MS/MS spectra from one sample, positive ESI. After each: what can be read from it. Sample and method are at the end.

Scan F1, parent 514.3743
81.0705 18 C6H9+
93.0703 10 C7H9+
95.0861 16 C7H11+
98.9847 24
104.1075 100 C5H14NO+
107.0858 12 C8H11+
109.1017 12 C8H13+
132.1019 20 C6H14NO2+
139.0156 55
155.0103 42
201.0343 21
314.2773 25
476.3376 14
514.3751 99 C28H52NO7+ (precursor)
Result: Best ion formula, uncertain: C28H52NO7+. Elutes at 607 s.

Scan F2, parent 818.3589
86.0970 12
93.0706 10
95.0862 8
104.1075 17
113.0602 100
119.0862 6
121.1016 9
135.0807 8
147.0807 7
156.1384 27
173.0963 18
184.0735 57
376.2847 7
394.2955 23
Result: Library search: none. No formula scored well. Fragments with one fitting formula: 156.1384 C9H18NO+, 135.0807 C9H11O+, 121.1016 C9H13+, 119.0862 C9H11+, 113.0602 C6H9O2+, 104.1075 C5H14NO+, 95.0862 C7H11+, 93.0706 C7H9+, 86.0970 C5H12N+. Elutes at 608 s.

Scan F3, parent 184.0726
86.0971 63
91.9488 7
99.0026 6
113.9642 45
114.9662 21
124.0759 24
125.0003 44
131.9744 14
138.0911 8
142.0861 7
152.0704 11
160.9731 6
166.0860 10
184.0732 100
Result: Best ion formula, uncertain: C5H15NO4P+. May be an in-source fragment. Elutes at 609 s.

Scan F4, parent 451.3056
81.0705 10 C6H9+
83.0498 12 C5H7O+
93.0704 9 C7H9+
95.0860 12 C7H11+
97.0653 12 C6H9O+
107.0860 8 C8H11+
109.1016 9 C8H13+
119.0859 8 C9H11+
121.1014 9 C9H13+
125.0599 17 C7H9O2+
137.0963 15 C9H13O+
143.0704 100 C7H11O3+
371.2770 97
433.2954 13 C26H41O5+
Result: Ion C26H43O6+, likely [M+H]+ of C26H42O6; structure open. Elutes at 625 s.

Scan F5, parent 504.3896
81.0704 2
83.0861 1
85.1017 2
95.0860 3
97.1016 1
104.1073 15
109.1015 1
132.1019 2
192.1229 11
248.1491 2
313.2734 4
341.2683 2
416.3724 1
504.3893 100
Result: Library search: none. Ranked ion formulas (unconfirmed): C27H54NO7+, score 0.81. Assuming C27H54NO7+: peaks explained: 248.1491 C11H22NO5+, 192.1229 C8H18NO4+, 109.1015 C8H13+, 97.1016 C7H13+, 95.0860 C7H11+, 85.1017 C6H13+, 83.0861 C6H11+, 81.0704 C6H9+. Elutes at 625 s.

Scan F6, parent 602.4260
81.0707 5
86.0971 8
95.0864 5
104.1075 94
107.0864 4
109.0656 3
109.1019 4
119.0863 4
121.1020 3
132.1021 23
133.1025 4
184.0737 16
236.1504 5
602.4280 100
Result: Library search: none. Ranked ion formulas (unconfirmed): C32H60NO9+, score 0.63. Assuming C32H60NO9+: fragments: 236.1504 C10H22NO5+, 109.1019 C8H13+, 107.0864 C8H11+, 95.0864 C7H11+, 81.0707 C6H9+. Elutes at 630 s.

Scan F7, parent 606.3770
81.0705 2
85.0290 2
86.0971 12 C5H12N+
95.0860 1
104.1076 7 C5H14NO+
105.0704 2
105.1107 2
109.1015 1
119.0859 1
125.0002 6 C2H6O4P+
132.1018 2
133.1008 2
184.0735 100 C5H15NO4P+
221.1173 1
Result: Tentatively the lipid PC 22:2;O (C30H56NO9P, [M+H]+). Elutes at 635 s.

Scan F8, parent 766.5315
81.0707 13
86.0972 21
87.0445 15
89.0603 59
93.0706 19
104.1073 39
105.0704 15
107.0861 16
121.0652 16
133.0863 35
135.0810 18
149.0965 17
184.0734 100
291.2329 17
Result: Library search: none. No formula scored well. Fragments with one fitting formula: 149.0965 C10H13O+, 135.0810 C9H11O+, 121.0652 C8H9O+, 107.0861 C8H11+, 105.0704 C8H9+, 104.1073 C5H14NO+, 93.0706 C7H9+, 89.0603 C4H9O2+, 87.0445 C4H7O2+, 86.0972 C5H12N+. Elutes at 637 s.

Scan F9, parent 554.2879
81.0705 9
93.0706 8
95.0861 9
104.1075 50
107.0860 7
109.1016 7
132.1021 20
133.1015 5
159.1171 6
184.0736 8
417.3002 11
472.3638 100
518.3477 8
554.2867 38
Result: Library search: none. No formula scored well. Fragments with one fitting formula: 159.1171 C12H15+, 132.1021 C6H14NO2+, 109.1016 C8H13+, 107.0860 C8H11+, 104.1075 C5H14NO+, 95.0861 C7H11+, 93.0706 C7H9+, 81.0705 C6H9+. Elutes at 644 s.

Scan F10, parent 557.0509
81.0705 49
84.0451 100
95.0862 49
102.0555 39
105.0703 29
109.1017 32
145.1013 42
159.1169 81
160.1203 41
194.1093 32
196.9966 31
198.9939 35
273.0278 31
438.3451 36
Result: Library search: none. No formula scored well. Fragments with one fitting formula: 159.1169 C12H15+, 109.1017 C8H13+, 105.0703 C8H9+, 102.0555 C4H8NO2+, 95.0862 C7H11+, 84.0451 C4H6NO+, 81.0705 C6H9+. Elutes at 674 s.

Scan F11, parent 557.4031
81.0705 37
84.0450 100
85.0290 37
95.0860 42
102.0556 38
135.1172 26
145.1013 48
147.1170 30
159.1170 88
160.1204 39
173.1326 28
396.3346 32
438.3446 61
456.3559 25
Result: Ion C34H54NO5+, likely [M+H]+ of C34H53NO5; structure open. The selected precursor is its M+1 isotope peak. Elutes at 674 s.

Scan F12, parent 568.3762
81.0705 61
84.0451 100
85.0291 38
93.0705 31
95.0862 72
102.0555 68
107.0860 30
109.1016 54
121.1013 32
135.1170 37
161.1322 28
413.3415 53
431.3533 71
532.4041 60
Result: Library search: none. Ranked ion formulas (unconfirmed): C31H55NO6P+, score 0.76. The first would be C31H54NO6P as [M+H]+. Assuming C31H55NO6P+: fragments: 431.3533 C28H47O3+, 413.3415 C28H45O2+, 161.1322 C12H17+, 135.1170 C10H15+, 121.1013 C9H13+, 109.1016 C8H13+, 107.0860 C8H11+, 102.0555 C4H8NO2+, 95.0862 C7H11+, 93.0705 C7H9+, 85.0291 C4H5O2+, 84.0451 C4H6NO+, 81.0705 C6H9+. Elutes at 676 s.

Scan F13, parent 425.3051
81.0707 15 C6H9+
83.0861 8 C6H11+
89.0603 27
95.0861 16 C7H11+
107.0859 8 C8H11+
109.1016 13 C8H13+
121.1014 7 C9H13+
123.1168 7 C9H15+
133.0862 12
189.0911 100 C12H13O2+
203.1073 9 C13H15O2+
249.2213 12 C17H29O+
408.3392 7
425.2990 10
Result: Best ion formula, uncertain: C28H41O3+. Elutes at 687 s.

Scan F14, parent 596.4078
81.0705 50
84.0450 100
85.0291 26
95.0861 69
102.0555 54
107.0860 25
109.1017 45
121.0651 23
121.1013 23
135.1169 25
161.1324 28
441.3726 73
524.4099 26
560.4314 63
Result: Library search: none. Ranked ion formulas (unconfirmed): C33H59NO6P+, score 0.78. The first would be C33H58NO6P as [M+H]+. Assuming C33H59NO6P+: peaks explained: 441.3726 C30H49O2+, 161.1324 C12H17+, 135.1169 C10H15+, 121.1013 C9H13+, 121.0651 C8H9O+, 109.1017 C8H13+, 107.0860 C8H11+, 102.0555 C4H8NO2+, 95.0861 C7H11+, 85.0291 C4H5O2+, 84.0450 C4H6NO+, 81.0705 C6H9+. Elutes at 698 s.

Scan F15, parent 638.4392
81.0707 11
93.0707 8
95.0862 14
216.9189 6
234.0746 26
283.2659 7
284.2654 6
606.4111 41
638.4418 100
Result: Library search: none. No formula scored well. Fragments with one fitting formula: 95.0862 C7H11+, 93.0707 C7H9+. Elutes at 707 s.

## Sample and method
Source given for the study: environmental samples
MS platform: Q Exactive
Preparation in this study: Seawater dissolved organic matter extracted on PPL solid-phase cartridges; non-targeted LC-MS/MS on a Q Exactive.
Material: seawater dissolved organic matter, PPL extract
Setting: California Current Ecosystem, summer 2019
Extract: PPL solid-phase extraction
Dataset: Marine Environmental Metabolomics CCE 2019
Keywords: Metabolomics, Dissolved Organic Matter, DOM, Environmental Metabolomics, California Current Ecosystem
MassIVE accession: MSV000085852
